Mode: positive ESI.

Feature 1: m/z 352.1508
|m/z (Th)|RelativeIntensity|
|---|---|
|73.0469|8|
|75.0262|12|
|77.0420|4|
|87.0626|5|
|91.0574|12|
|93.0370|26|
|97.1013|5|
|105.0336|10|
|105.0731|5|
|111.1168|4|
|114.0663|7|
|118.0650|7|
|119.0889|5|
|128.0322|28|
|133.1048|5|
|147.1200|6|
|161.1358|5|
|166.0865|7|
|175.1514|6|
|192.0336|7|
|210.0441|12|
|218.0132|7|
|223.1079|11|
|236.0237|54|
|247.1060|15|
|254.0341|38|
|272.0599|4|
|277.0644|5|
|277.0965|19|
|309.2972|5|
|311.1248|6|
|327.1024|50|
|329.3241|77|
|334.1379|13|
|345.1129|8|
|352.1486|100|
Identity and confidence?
Mass differences fit C5H7NO3 to 223.1079. Low-mass fragments fit 166.0865 C9H12NO2+, 118.0650 C8H8N+, 114.0663 C4H8N3O+, 111.1168 C8H15+, 97.1013 C7H13+. No confident formula. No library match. Energy setting: 20.

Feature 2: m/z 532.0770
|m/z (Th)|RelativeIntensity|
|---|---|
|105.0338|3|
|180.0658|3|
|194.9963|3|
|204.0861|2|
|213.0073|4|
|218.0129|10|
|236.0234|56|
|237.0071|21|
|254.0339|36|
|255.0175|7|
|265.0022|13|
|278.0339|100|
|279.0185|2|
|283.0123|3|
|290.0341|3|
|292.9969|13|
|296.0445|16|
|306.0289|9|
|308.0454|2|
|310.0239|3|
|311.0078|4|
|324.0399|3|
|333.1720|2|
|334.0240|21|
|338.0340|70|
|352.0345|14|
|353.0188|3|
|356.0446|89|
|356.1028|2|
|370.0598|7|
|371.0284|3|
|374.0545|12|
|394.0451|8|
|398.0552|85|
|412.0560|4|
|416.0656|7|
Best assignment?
Mass differences fit C6H8O6 to 356.0446. Candidate ion formulas, none certain: C20H22NO14S+ 0.52. If C20H22NO14S+: fragment formulas: 416.0656 C16H18NO10S+, 398.0552 C16H16NO9S+, 394.0451 C13H16NO11S+, 374.0545 C14H16NO9S+, 370.0598 C15H16NO8S+, 356.0446 C14H14NO8S+, 352.0345 C11H14NO10S+, 338.0340 C14H12NO7S+, 334.0240 C11H12NO9S+, 311.0078 C9H11O10S+, 306.0289 C10H12NO8S+, 296.0445 C9H14NO8S+, 292.9969 C9H9O9S+, 278.0339 C9H12NO7S+, 265.0022 C8H9O8S+, 255.0175 C7H11O8S+, 254.0339 C7H12NO7S+, 237.0071 C7H9O7S+, 236.0234 C7H10NO6S+, 218.0129 C7H8NO5S+, 213.0073 C5H9O7S+. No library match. Energy setting: 25.

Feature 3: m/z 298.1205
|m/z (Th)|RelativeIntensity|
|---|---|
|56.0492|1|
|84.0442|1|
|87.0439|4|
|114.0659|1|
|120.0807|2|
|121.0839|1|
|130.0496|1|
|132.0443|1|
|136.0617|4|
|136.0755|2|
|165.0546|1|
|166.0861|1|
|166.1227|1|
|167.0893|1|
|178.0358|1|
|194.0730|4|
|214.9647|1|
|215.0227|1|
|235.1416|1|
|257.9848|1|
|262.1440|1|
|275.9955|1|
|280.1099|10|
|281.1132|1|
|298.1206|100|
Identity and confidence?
Mass differences fit H2O to 280.1099. Low-mass fragments fit 166.1227 C10H16NO+, 136.0755 C8H10NO+, 132.0443 C8H6NO+, 130.0496 C5H8NO3+, 120.0807 C8H10N+, 114.0659 C4H8N3O+, 87.0439 C4H7O2+, 84.0442 C4H6NO+, 56.0492 C3H6N+. No confident formula. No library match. Energy setting: 25.

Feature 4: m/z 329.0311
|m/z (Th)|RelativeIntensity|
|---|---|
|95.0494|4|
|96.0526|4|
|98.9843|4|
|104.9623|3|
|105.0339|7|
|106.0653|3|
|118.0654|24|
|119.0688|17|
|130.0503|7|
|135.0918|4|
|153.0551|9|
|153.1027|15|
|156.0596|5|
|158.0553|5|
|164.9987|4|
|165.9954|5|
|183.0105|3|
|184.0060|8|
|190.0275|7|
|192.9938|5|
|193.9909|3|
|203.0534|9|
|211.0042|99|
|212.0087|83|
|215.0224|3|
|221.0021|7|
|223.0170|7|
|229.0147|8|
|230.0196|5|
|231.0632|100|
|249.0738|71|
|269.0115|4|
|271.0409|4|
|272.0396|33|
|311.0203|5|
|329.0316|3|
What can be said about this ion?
Ion formula probably C11H14NaO8S+. Confidence 0.72. Energy setting: 25.
Peak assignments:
329.0316 C11H14NaO8S+ (precursor)
311.0203 C11H12NaO7S+ loss of H2O
269.0115 C11H9O6S+ loss of H5NaO2
249.0738 C11H14NaO5+ loss of SO3
231.0632 C11H12NaO4+ loss of H2O4S
229.0147 C7H10NaO5S+
211.0042 C7H8NaO4S+
192.9938 C7H6NaO3S+
164.9987 C6H6NaO2S+
153.0551 C8H9O3+
105.0339 C7H5O+

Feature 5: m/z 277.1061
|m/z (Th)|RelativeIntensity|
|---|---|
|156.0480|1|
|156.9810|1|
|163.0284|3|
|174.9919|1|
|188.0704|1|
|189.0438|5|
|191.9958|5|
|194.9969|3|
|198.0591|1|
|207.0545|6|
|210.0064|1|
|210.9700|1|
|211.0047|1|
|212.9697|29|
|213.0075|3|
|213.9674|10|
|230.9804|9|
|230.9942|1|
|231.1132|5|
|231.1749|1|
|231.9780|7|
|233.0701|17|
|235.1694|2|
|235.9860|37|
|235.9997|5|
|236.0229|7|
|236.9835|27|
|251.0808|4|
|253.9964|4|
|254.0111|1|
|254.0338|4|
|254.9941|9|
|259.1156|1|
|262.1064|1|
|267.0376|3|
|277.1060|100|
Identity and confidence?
Reads as iron adduct ion (FeC7H24N3O3Na+). Confidence 0.80. Energy setting: 20.

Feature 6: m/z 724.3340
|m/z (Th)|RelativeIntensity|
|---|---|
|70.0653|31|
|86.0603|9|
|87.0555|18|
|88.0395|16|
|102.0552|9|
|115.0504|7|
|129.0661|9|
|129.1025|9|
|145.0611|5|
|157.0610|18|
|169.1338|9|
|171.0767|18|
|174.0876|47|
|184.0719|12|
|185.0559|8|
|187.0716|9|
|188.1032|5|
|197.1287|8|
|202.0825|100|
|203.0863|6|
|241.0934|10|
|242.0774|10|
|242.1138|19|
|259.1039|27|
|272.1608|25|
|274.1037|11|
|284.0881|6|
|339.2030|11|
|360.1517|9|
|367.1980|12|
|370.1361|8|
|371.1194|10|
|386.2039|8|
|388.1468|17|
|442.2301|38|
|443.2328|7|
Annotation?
Low-mass fragments fit 174.0876 C6H12N3O3+, 171.0767 C7H11N2O3+, 169.1338 C9H17N2O+, 157.0610 C6H9N2O3+, 145.0611 C5H9N2O3+, 129.1025 C6H13N2O+, 129.0661 C5H9N2O2+, 115.0504 C4H7N2O2+, 102.0552 C4H8NO2+, 88.0395 C3H6NO2+, 87.0555 C3H7N2O+, 86.0603 C4H8NO+, 70.0653 C4H8N+. No confident formula. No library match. Energy setting: 30.

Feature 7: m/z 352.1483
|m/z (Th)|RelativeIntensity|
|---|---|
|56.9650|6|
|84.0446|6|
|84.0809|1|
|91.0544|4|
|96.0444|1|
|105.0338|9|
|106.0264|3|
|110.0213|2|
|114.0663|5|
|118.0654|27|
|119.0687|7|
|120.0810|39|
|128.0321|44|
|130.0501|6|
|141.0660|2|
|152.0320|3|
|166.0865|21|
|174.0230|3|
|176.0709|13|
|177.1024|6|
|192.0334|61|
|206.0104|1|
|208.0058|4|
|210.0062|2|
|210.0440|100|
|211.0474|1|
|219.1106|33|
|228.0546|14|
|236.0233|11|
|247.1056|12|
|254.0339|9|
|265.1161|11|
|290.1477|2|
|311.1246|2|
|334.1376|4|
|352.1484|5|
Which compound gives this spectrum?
Composition C14H23N3NaO6+; not identified further. A better scan would help confirm this. Confidence 0.95. Energy setting: 40.
Peak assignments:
352.1484 C14H23N3NaO6+ (precursor)
334.1376 C14H21N3NaO5+ loss of H2O
265.1161 C11H18N2NaO4+ loss of C3H5NO2
247.1056 C11H16N2NaO3+
219.1106 C10H16N2NaO2+
177.1024 C10H13N2O+
176.0709 C10H10NO2+
166.0865 C9H12NO2+
130.0501 C5H8NO3+
128.0321 C3H7NNaO3+
120.0810 C8H10N+
118.0654 C8H8N+
114.0663 C4H8N3O+
105.0338 C7H5O+
91.0544 C7H7+
84.0446 C4H6NO+

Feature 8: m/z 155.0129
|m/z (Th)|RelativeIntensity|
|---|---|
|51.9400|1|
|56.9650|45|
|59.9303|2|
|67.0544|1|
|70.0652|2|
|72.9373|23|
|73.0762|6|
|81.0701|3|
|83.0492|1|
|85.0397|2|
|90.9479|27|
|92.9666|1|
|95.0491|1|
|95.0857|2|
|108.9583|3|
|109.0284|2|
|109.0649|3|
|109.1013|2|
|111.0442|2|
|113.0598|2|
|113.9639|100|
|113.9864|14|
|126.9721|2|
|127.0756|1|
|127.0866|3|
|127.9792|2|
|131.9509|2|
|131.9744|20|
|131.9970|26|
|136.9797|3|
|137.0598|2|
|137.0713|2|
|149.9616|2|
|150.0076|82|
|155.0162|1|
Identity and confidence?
Reads as inorganic or metal-containing ion. Confidence 0.80. Energy setting: 20.

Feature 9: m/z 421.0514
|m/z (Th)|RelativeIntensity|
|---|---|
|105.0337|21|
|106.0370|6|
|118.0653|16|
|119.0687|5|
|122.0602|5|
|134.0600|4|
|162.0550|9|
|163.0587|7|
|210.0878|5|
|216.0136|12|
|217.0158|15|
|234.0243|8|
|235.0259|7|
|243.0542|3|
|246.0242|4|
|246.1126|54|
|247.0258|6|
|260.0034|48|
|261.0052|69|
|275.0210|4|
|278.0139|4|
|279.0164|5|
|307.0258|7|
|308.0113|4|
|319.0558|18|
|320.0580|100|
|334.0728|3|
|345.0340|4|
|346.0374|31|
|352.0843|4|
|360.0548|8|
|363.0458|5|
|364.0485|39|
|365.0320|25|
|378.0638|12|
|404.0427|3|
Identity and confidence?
Low-mass fragments fit 122.0602 C7H8NO+, 118.0653 C8H8N+. No confident formula. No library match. Energy setting: 25.

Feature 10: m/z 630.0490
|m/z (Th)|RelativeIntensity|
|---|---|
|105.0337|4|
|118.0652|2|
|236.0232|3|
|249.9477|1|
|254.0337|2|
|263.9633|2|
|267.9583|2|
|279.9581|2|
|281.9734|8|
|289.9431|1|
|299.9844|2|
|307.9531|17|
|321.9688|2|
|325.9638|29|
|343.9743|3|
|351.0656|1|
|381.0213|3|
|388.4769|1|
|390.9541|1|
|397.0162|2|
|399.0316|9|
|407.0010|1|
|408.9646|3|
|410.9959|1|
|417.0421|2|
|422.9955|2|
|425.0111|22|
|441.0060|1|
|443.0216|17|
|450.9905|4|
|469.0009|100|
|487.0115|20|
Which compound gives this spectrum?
Reads as inorganic or metal-containing ion. A better scan would help confirm this. Confidence 0.78. Energy setting: 40.

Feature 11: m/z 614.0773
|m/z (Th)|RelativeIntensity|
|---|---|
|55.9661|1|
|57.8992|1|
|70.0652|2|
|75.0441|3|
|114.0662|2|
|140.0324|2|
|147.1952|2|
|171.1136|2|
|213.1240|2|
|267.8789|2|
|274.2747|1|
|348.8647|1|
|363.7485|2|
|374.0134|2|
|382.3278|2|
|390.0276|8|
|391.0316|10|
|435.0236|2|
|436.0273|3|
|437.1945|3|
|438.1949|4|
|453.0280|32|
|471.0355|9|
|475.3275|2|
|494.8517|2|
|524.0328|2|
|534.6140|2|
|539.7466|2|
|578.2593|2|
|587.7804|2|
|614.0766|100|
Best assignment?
Reads as inorganic or metal-containing ion. A better scan would help confirm this. Confidence 0.78. Energy setting: 25.

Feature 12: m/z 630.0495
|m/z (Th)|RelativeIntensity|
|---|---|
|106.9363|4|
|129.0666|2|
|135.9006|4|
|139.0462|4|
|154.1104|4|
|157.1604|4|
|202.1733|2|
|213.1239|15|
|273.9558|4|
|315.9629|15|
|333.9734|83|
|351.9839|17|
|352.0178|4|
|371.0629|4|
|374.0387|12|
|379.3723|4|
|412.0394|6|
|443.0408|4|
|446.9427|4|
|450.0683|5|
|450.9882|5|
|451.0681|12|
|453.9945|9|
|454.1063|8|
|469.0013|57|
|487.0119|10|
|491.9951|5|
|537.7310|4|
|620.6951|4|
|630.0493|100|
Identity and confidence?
Reads as inorganic or metal-containing ion. A better scan would help confirm this. Confidence 0.73. Energy setting: 20.

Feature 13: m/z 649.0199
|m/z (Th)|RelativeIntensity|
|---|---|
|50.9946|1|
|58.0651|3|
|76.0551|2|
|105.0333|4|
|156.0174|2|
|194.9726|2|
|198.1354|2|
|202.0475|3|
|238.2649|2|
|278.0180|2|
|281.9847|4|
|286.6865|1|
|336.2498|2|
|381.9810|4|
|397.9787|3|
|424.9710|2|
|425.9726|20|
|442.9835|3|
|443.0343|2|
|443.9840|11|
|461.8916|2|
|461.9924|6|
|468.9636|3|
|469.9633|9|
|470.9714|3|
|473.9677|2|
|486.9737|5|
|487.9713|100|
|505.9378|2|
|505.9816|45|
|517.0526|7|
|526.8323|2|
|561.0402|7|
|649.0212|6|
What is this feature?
Reads as inorganic or metal-containing ion. Confidence 0.80. Energy setting: 25.

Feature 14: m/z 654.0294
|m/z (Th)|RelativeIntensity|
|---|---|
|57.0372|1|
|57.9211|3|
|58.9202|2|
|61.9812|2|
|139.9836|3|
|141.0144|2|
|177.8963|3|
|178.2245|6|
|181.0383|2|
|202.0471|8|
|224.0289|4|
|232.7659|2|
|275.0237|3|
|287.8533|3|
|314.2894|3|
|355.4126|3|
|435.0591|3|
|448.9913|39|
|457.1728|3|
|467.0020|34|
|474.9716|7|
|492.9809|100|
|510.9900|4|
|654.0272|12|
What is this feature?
Reads as inorganic or metal-containing ion. A better scan would help confirm this. Confidence 0.78. Energy setting: 20.

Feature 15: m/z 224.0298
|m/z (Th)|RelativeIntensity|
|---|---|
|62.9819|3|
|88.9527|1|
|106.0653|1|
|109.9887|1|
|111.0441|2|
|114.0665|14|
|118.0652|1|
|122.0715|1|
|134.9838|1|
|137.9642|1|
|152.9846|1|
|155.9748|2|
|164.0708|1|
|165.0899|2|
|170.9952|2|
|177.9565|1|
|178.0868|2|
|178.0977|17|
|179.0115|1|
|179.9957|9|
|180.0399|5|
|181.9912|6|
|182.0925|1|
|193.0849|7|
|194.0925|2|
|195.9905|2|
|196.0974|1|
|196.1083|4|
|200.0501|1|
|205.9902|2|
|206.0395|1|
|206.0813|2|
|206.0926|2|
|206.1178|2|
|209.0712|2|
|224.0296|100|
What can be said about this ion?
Mass differences fit CO2 to 180.0399. No confident formula. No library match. Energy setting: 25.

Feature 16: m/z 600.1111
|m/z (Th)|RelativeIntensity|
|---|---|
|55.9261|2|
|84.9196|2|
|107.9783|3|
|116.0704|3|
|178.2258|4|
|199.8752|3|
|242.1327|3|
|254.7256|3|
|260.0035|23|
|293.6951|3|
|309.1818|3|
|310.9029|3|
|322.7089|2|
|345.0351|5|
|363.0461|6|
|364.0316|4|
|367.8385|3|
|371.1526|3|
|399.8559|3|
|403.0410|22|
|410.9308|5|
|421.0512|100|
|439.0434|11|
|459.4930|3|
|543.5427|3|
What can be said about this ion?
Candidate ion formulas, none certain: C27H26N3O9S2+ 0.16. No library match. Energy setting: 20.

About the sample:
Species named by the depositors: Homo sapiens
Project: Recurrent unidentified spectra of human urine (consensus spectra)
